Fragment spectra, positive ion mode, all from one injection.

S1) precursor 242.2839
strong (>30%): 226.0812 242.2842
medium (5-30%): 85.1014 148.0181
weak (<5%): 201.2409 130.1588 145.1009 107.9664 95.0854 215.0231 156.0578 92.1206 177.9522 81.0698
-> Composition C16H36N+; not identified further. This scan alone may not settle the call. Much of the strong signal is not assigned to this ion. Retention 549 s.

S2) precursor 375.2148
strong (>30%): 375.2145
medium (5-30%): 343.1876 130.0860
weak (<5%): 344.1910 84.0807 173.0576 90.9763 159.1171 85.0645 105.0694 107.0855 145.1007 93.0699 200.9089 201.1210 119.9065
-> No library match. Formula: undetermined. Precursor loses CH4O to 343.1876. By mass alone: 159.1171 C12H15+, 145.1007 C11H13+, 107.0855 C8H11+, 105.0694 C8H9+, 93.0699 C7H9+, 84.0807 C5H10N+. Retention 551 s.

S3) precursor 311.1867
strong (>30%): 209.1173 [C12H17O3+] 237.1122 [C13H17O4+ (loss of C4H10O)]
medium (5-30%): 255.1228 [C13H19O5+ (loss of C4H8)] 288.9269 238.1158 210.1208 311.1859 [C17H27O5+ (precursor)] 148.0871 90.9771 293.1746 [C17H25O4+ (loss of H2O)]
weak (<5%): 124.0871 189.1139 111.0439 [C6H7O2+] 230.1405 145.1012 109.1013 81.0699 107.0602
-> Ion formula probably C17H27O5+. Estimated probability 0.58. Retention 552 s.

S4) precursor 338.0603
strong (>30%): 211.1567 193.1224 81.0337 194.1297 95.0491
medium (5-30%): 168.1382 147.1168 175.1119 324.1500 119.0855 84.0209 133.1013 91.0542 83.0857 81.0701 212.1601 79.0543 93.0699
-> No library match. Formula: undetermined. By mass alone: 133.1013 C10H13+, 119.0855 C9H11+, 93.0699 C7H9+, 91.0542 C7H7+, 83.0857 C6H11+, 81.0701 C6H9+, 79.0543 C6H7+. Commonly read as 91.0542 (benzyl or tropylium), though other structures fit. Retention 552 s.

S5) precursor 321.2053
strong (>30%): 109.1012 [C8H13+] 165.0907 [C10H13O2+] 135.0804 [C9H11O+] 321.2043 [C19H29O4+ (precursor)]
medium (5-30%): 151.0758 [C9H11O2+] 109.0649 [C7H9O+] 110.1046 93.0701 [C7H9+] 219.1387 [C14H19O2+] 305.1757 [C18H25O4+ (loss of CH4)] 95.0491 [C6H7O+] 133.0644 [C9H9O+]
weak (<5%): 95.0855 [C7H11+] 135.1174 [C10H15+] 123.0806 [C8H11O+] 304.1946 121.1013 [C9H13+] 271.1695
-> Likely formula C19H28O4 ([M+H]+, ion C19H29O4+). Estimated probability 0.84. Retention 552 s.

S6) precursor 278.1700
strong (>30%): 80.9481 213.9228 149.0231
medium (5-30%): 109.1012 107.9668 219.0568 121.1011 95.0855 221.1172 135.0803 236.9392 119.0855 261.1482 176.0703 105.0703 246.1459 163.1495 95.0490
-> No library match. Formula: undetermined. By mass alone: 121.1011 C9H13+, 119.0855 C9H11+, 109.1012 C8H13+, 105.0703 C8H9+, 95.0855 C7H11+. Retention 553 s.

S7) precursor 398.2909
strong (>30%): 165.0910 [C10H13O2+] 109.1012 [C8H13+] 151.0753 [C9H11O2+] 135.0804 [C9H11O+]
medium (5-30%): 321.2059 [C19H29O4+ (loss of C3H11NO)] 109.0647 [C7H9O+] 166.0945 129.0546 [C6H9O3+] 111.0441 [C6H7O2+] 95.0493 [C6H7O+] 133.0645 [C9H9O+] 357.2043 147.0648 [C6H11O4+] 380.3172 303.1946 [C19H27O3+ (loss of C3H13NO2)] 101.0601 [C5H9O2+] 110.1044 199.0738
-> Ion formula probably C22H40NO5+. Estimated probability 0.83. Retention 554 s.

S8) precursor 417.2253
strong (>30%): 417.2253 [C22H34NaO6+ (precursor)] 357.2042 [C20H30NaO4+ (loss of C2H4O2)]
medium (5-30%): 358.2061 90.9768
weak (<5%): 147.1162 [C11H15+] 85.0650 [C5H9O+] 276.9609 95.0853 [C7H11+] 107.0857 [C8H11+] 272.0009 103.0771 119.0847 [C9H11+] 79.0544 [C6H7+] 91.9238 84.0496
-> Likely formula C22H34O6 ([M+Na]+, ion C22H34NaO6+). Estimated probability 0.89. Retention 555 s.

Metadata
Source given for the study: environmental samples
Instrument: Q Exactive
Preparation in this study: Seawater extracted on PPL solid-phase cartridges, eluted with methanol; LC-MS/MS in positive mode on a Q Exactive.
This injection: extract: PPL solid-phase extraction; material: seawater dissolved organic matter; method: positive mode
Dataset: Marine DOM Hawaii K-Bay Survey
